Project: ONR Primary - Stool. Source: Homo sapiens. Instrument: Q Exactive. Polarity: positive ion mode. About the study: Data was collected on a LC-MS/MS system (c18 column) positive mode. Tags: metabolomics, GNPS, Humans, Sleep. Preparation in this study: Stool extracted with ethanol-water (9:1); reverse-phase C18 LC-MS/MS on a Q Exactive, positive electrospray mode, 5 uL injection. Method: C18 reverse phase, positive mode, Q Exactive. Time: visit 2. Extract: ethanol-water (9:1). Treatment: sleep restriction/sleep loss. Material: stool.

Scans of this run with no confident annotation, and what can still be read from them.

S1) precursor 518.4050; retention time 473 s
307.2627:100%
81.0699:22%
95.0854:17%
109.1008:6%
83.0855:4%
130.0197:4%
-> The ion is C28H56NO7+. A better scan would help confirm this. Much of the strong signal is not assigned to this ion.

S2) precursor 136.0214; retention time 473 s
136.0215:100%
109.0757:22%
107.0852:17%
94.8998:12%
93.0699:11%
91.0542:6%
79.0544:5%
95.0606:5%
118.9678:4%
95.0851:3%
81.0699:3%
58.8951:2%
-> No confident formula. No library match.

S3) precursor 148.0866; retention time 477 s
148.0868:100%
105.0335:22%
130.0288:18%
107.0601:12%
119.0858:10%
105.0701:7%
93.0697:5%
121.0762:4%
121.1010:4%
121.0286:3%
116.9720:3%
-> Tentative composition C8H10N3+.
